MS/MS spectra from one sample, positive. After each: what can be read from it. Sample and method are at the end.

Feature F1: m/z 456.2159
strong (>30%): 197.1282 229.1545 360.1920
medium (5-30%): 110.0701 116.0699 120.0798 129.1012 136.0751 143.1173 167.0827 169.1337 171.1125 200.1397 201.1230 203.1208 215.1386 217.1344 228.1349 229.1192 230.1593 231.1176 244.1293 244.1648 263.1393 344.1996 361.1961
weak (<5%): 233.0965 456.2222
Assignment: By mass alone: 116.0699 C5H10NO2+. Tentative formulas, best first: C17H34N3O11+ (score 0.14, explains 97%). Retention time: 299 s.

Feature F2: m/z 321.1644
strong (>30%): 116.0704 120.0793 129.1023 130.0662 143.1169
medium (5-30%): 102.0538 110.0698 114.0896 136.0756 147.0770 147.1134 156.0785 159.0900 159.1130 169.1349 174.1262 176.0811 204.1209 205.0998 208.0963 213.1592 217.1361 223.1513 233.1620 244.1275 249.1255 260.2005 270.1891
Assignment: Precursor loses C6H10O5 to 159.1130. By mass alone: 116.0704 C5H10NO2+, 102.0538 C4H8NO2+. Tentative formulas, best first: C13H25N2O7+ (score 0.15, explains 83%). Retention time: 329 s.

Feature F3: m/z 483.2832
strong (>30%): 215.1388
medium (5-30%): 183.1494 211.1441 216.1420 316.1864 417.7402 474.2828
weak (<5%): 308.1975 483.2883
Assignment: Tentative formulas, best first: C28H39N2O5+ (score 0.11, explains 70%). Retention time: 312 s.

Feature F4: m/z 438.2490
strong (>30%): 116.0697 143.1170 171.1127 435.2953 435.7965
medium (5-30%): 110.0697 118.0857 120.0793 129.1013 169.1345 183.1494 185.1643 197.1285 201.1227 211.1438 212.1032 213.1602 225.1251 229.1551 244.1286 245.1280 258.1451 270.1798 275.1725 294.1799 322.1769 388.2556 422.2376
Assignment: By mass alone: 169.1345 C9H17N2O+, 118.0857 C5H12NO2+, 116.0697 C5H10NO2+. Retention time: 353 s.

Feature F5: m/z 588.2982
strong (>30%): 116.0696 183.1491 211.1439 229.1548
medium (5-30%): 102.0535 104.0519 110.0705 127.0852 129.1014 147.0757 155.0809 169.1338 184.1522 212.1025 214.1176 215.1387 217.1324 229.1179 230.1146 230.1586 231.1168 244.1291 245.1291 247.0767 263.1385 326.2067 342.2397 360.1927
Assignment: By mass alone: 116.0696 C5H10NO2+, 102.0535 C4H8NO2+. Retention time: 332 s.

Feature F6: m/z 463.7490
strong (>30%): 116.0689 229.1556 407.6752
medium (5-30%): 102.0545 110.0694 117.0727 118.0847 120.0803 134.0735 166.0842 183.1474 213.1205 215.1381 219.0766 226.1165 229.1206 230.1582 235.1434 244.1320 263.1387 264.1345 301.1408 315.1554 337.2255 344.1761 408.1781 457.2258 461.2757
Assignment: By mass alone: 118.0847 C5H12NO2+, 116.0689 C5H10NO2+, 102.0545 C4H8NO2+. Retention time: 367 s.

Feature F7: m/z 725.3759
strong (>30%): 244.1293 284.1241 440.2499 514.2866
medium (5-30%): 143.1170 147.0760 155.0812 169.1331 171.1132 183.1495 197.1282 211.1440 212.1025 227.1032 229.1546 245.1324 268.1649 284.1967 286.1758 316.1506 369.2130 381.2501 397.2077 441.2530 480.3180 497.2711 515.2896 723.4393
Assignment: Likely formula C32H52N8O11 ([M+H]+, ion C32H53N8O11+). (p = 0.82). Retention time: 297 s.
Fragment ions: 143.1170 C7H15N2O+; 147.0760 C5H11N2O3+; 155.0812 C7H11N2O2+; 169.1331 C9H17N2O+; 171.1132 C8H15N2O2+; 197.1282 C10H17N2O2+; 211.1440 C11H19N2O2+; 212.1025 C9H14N3O3+

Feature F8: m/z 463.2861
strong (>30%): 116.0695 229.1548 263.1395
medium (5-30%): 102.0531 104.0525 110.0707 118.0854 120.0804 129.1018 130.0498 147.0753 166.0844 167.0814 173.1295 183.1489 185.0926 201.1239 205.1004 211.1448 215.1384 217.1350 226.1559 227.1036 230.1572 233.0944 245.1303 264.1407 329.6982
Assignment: Ion formula probably C22H40N4NaO5+. This ion alone may not settle the call. (p = 0.61). Retention time: 320 s.
Fragment ions: 110.0707 C5H8N3+; 116.0695 C5H10NO2+; 118.0854 C5H12NO2+; 130.0498 C5H8NO3+; 205.1004 C16H13+

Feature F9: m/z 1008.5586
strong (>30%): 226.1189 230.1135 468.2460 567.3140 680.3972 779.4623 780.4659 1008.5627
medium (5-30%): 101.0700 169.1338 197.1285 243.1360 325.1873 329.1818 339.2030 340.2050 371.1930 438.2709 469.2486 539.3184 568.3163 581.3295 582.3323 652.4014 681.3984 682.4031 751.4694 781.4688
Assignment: [M+H]+ of C46H77N11O14; a weak lead is CCC(C)C(NC(=O)C(CCC(=O)O)NC(=O)C(CC(C)C)NC(=O)C(CCC(N)=O)NC(=O)C1CCCN1C(=O)C(N)C(C)C)C(=O)NC(C(=O)N1CCCC1C(=O)NC(CC(N)=O)C(=O)O)C(C)C or something close to it. (p = 0.63). Retention time: 324 s.
Ranked candidates for C46H77N11O14 [M+H]+: CCC(C)C(NC(=O)C(CCC(=O)O)NC(=O)C(CC(C)C)NC(=O)C(CCC(N)=O)NC(=O)C1CCCN1C(=O)C(N)C(C)C)C(=O)NC(C(=O)N1CCCC1C(=O)NC(CC(N)=O)C(=O)O)C(C)C 0.63; other 0.37
Fragment ions: 101.0700 C4H9N2O+; 169.1338 C9H17N2O+; 197.1285 C10H17N2O2+; 1008.5627 precursor

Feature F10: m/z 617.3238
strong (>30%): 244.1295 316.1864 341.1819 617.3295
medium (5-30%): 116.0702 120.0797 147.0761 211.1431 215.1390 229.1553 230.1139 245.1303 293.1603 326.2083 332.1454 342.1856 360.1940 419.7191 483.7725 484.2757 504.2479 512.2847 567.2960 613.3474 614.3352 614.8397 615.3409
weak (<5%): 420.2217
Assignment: Likely formula C30H44N6O8 ([M+H]+, ion C30H45N6O8+). This scan alone may not settle the call. (p = 0.82). Retention time: 314 s.
Fragment ions: 116.0702 C5H10NO2+; 147.0761 C5H11N2O3+; 211.1431 C11H19N2O2+; 512.2847 C27H38N5O5+; 567.2960 C29H39N6O6+; 617.3295 precursor

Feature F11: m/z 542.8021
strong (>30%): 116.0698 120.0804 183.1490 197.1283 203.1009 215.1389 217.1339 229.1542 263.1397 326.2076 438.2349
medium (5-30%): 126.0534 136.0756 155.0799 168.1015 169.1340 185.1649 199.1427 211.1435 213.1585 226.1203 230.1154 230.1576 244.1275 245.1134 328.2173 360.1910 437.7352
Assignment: By mass alone: 116.0698 C5H10NO2+. Retention time: 363 s.

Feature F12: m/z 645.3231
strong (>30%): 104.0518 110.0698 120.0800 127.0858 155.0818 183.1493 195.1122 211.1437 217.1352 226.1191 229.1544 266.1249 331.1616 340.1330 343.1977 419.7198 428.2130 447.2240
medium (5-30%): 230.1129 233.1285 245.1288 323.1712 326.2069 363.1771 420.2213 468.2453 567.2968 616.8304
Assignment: Unknown. Retention time: 303 s.

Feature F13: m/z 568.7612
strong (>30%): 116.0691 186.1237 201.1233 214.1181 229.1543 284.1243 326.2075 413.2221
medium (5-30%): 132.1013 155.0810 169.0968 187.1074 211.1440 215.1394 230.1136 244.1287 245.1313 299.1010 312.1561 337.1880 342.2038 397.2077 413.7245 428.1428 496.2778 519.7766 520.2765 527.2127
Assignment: By mass alone: 116.0691 C5H10NO2+. Retention time: 325 s.

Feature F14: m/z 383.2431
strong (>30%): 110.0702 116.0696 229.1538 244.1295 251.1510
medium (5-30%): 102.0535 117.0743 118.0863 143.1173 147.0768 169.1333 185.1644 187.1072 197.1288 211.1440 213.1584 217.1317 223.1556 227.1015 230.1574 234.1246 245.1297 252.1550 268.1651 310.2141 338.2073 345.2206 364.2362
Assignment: By mass alone: 118.0863 C5H12NO2+, 116.0696 C5H10NO2+, 102.0535 C4H8NO2+. Tentative formulas, best first: C22H31N4O2+ (score 0.13, explains 93%). Retention time: 337 s.

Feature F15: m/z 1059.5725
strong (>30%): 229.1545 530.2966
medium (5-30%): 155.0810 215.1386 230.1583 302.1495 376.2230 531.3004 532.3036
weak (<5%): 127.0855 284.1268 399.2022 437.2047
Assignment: Composition C54H79N10O12+; not identified further. Retention time: 335 s.

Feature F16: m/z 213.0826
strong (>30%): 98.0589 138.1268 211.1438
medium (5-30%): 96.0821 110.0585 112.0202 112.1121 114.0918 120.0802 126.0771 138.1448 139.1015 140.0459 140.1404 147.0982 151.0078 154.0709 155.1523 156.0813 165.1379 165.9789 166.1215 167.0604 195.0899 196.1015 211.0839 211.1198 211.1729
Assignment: Not annotated. Retention time: 294 s.

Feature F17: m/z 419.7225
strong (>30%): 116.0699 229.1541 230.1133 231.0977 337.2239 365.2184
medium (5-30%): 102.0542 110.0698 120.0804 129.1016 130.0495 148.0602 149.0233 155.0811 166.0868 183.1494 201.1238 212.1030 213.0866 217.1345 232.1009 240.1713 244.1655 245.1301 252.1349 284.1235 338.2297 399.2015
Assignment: By mass alone: 116.0699 C5H10NO2+, 102.0542 C4H8NO2+. Retention time: 315 s.

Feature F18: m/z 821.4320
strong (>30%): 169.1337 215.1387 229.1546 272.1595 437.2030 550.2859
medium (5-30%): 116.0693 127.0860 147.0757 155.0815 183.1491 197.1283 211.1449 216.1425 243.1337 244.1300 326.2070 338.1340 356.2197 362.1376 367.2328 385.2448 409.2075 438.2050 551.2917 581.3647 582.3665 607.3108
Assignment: Likely formula C38H60N8O12 ([M+H]+, ion C38H61N8O12+). This scan alone may not settle the call. (p = 0.84). Retention time: 340 s.
Ranked candidates for C38H60N8O12 [M+H]+: CC(C)CC(NC(=O)C(NC(=O)C1CCCN1C(=O)C(CCC(=O)O)NC(=O)C1CCC(=O)N1)C(C)C)C(=O)NCC(=O)N1CCCC1C(=O)NC(C(=O)O)C(C)C (in silico) 0.16; other 0.84
Fragment ions: 116.0693 C5H10NO2+; 127.0860 C6H11N2O+; 147.0757 C5H11N2O3+; 155.0815 C7H11N2O2+; 169.1337 C9H17N2O+; 197.1283 C10H17N2O2+

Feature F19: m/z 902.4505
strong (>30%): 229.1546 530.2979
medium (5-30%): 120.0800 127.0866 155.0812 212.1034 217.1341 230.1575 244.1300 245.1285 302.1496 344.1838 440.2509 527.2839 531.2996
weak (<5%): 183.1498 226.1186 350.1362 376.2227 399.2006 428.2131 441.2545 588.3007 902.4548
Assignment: Likely formula C42H63N9O13 ([M+H]+, ion C42H64N9O13+). Likely class: Peptidomimetics. This scan alone may not settle the call. (p = 0.91). Retention time: 331 s.
Ranked candidates for C42H63N9O13 [M+H]+: CCC(C)C(NC(=O)C1CCCN1C(=O)C(CC(N)=O)NC(=O)C1CCCN1C(=O)C(NC(=O)C(CC(=O)O)NC(=O)C(CO)NC(=O)C(N)Cc1ccccc1)C(C)CC)C(=O)O 0.25; other 0.75
Fragment ions: 127.0866 C6H11N2O+; 155.0812 C7H11N2O2+; 217.1341 C13H17N2O+; 902.4548 precursor

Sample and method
Species: Photorhabdus or Xenorhabdus
MS platform: impact
Preparation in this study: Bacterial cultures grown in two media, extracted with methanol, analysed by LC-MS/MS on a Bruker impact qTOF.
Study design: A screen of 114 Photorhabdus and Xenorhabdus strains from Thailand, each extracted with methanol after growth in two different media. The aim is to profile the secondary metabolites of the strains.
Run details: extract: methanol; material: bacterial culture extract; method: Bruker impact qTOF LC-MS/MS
Study: PhotoXeno Thai screen
